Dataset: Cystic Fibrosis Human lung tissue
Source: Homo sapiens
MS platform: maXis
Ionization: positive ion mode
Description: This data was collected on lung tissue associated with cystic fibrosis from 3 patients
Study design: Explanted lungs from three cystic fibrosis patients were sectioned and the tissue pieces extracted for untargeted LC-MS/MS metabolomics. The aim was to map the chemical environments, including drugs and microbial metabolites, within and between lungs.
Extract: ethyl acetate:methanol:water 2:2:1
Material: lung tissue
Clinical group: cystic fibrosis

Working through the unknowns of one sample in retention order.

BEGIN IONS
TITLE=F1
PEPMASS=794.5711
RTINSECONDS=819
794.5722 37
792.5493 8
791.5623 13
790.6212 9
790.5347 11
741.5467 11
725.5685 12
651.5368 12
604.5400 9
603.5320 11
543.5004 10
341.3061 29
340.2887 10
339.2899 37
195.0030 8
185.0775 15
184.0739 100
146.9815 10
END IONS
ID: Fragment formulas: 741.5467 C42H78O8P+, 341.3061 C21H41O3+, 339.2899 C21H39O3+. Ion C45H81NO8P+, likely [M+H]+ of C45H80NO8P; structure open. Class: Glycerophospholipids.

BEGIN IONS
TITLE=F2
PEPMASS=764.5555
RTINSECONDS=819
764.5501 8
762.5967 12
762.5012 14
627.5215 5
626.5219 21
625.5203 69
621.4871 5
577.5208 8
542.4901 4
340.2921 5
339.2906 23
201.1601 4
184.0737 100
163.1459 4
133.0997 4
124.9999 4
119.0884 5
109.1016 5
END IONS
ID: Ion C44H79NO7P+, likely [M+H]+ of C44H78NO7P; structure open. Class: Glycerophospholipids. A better scan would help confirm this.

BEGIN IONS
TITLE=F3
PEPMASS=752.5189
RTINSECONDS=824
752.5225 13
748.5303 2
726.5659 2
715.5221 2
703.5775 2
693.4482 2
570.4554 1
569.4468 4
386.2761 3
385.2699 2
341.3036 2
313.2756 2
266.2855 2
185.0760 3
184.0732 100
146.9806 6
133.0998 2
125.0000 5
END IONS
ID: Ion formula probably C40H76NNaO8P+. Class: Glycerophospholipids. Another ion of the same compound would help confirm this.

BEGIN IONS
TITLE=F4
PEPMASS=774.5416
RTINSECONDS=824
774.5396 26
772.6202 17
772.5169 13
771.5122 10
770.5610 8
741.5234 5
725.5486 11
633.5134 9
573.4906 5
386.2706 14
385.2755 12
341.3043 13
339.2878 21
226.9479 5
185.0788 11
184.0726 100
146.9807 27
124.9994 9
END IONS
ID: Main product ions: 573.4906 C37H65O4+, 385.2755 C25H37O3+, 341.3043 C21H41O3+, 339.2878 C21H39O3+. Ion formula probably C45H77NO7P+. Class: Glycerophospholipids.

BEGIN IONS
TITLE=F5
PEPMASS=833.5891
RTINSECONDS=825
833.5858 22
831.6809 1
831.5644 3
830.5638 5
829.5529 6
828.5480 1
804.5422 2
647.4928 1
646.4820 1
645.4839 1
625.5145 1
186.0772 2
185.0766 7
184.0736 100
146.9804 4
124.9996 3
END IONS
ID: Probably PC 40:7, C48H82NO8P, as [M+H]+. What was isolated is the M+1 isotope of that ion.

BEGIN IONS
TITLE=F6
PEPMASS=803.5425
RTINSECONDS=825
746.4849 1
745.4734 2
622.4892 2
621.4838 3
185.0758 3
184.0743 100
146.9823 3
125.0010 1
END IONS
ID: Ion formula probably C46H77NO8P+. What was isolated is the M+1 isotope of that ion.

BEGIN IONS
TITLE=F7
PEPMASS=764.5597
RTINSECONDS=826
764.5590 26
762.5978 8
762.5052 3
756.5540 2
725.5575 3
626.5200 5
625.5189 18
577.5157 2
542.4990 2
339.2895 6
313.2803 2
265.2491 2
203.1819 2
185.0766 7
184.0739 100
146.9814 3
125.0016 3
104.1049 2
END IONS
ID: Ion C44H79NO7P+, likely [M+H]+ of C44H78NO7P; structure open. Class: Glycerophospholipids. A better scan would help confirm this.

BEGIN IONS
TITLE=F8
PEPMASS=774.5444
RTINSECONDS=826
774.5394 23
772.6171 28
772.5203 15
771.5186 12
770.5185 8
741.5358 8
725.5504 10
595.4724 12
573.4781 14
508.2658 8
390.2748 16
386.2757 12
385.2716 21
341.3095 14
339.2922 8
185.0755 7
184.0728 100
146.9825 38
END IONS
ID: Ion formula probably C45H77NO7P+. Class: Glycerophospholipids.

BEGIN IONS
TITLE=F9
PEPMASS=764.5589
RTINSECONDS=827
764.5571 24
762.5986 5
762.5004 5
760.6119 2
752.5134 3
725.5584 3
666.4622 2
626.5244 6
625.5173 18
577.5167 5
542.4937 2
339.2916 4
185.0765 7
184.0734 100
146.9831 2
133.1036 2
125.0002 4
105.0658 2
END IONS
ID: Ion C44H79NO7P+, likely [M+H]+ of C44H78NO7P; structure open. Class: Glycerophospholipids. A better scan would help confirm this.

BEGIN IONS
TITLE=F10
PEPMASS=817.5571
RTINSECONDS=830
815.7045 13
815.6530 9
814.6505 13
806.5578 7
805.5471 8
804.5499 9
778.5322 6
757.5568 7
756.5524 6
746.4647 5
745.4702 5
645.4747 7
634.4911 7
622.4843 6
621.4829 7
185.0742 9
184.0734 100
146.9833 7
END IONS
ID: Ion formula probably C47H79NO8P+.

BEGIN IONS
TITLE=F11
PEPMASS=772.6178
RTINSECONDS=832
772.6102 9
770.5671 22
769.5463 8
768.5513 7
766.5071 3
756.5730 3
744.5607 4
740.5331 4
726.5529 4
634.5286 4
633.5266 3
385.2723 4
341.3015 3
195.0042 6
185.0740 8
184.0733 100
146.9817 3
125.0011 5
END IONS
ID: Ion C44H87NO7P+, likely [M+H]+ of C44H86NO7P; structure open. Class: Glycerophospholipids.

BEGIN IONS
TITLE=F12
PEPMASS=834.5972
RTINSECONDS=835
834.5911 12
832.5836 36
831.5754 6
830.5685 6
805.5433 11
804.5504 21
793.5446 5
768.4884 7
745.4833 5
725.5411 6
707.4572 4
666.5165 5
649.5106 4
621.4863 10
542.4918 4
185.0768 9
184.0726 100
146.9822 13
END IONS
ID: Assigned ions: 804.5504 C46H79NO8P+, 666.5165 C39H73NO5P+. Ion C48H85NO8P+, likely [M+H]+ of C48H84NO8P; structure open. Class: Glycerophospholipids.

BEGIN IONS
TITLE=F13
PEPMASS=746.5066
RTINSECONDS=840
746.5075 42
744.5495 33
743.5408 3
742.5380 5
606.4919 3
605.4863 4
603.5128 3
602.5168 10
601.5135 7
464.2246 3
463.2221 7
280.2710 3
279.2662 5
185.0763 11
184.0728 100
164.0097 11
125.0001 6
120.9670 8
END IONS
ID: Ion formula probably C41H74NNaO7P+. A better scan would help confirm this.

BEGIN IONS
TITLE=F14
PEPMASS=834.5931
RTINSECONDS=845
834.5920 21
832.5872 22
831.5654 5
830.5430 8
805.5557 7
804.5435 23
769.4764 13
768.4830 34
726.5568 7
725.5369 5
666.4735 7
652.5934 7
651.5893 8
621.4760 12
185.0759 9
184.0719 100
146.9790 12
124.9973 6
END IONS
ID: Ion formula probably C48H85NO8P+. A better scan would help confirm this.

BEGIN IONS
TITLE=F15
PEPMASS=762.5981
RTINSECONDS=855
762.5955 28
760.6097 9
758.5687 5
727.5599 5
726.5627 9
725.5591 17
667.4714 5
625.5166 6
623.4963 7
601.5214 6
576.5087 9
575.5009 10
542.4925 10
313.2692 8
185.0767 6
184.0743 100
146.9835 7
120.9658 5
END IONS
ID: Assigned ions: 623.4963 C34H72O7P+, 601.5214 C39H69O4+, 576.5087 C33H71NO4P+. Probably PC 34:0, C42H84NO8P, as [M+H]+.

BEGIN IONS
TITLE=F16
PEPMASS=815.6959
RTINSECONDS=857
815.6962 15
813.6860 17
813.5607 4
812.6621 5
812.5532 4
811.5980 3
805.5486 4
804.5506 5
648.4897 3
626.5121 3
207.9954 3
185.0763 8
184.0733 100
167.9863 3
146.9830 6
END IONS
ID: Probably SM 42:1;O2, C47H95N2O6P, as [M+H]+. A better scan would help confirm this.

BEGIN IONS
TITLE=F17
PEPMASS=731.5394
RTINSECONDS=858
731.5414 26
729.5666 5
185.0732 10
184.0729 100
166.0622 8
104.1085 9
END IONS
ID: Probably PC 32:2, C40H76NO8P, as [M+H]+. What was isolated is the M+1 isotope of that ion.

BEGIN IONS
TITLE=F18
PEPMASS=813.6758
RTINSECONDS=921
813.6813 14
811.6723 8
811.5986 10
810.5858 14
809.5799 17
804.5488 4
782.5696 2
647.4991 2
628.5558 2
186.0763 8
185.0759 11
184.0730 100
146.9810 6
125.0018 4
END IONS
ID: Ion C47H94N2O6P+, likely [M+H]+ of C47H93N2O6P; structure open. Class: Sphingolipids. A better scan would help confirm this.

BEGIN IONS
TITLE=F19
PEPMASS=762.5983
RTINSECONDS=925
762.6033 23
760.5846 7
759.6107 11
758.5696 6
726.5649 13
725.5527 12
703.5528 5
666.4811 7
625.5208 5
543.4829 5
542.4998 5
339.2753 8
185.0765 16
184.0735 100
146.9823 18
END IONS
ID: Probably PC 34:0, C42H84NO8P, as [M+H]+.

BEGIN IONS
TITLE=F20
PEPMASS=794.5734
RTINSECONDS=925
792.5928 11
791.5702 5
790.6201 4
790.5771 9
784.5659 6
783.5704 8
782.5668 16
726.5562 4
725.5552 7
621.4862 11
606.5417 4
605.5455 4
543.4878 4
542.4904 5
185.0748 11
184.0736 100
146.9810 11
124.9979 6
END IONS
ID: Ion formula probably C45H81NO8P+.

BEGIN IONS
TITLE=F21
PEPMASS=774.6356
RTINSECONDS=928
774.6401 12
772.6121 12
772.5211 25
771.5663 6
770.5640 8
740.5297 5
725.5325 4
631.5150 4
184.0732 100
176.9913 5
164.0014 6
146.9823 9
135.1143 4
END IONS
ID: Probably PC O-36:1, C44H88NO7P, as [M+H]+.

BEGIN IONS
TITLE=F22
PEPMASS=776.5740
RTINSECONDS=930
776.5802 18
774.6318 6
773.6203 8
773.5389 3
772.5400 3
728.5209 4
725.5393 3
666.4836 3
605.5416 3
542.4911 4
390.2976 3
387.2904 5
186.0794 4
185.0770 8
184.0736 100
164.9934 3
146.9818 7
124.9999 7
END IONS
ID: Fragments: 728.5209 C40H75NO8P+, 387.2904 C25H39O3+. Probably PC 34:1;O, C42H82NO9P, as [M+H]+.

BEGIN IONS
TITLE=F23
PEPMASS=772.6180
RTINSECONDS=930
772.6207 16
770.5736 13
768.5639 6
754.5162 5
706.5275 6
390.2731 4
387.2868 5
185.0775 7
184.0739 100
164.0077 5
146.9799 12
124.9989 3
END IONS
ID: Probably PC O-36:2, C44H86NO7P, as [M+H]+.

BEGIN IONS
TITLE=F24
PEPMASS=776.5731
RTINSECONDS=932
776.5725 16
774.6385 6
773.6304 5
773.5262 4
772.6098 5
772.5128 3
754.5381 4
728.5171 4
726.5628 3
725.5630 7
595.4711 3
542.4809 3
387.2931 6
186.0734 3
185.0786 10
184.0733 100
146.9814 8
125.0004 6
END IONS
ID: A weak lead: PC 34:1;O, C42H82NO9P, [M+H]+. A better scan would help confirm this.

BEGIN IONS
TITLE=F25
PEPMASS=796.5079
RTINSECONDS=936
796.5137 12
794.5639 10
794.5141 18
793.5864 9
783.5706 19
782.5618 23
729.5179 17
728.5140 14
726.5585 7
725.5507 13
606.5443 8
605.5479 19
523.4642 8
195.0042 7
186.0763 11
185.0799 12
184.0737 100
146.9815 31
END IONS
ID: Ion formula probably C41H76NNaO10P+. Another ion of the same compound would help confirm this.
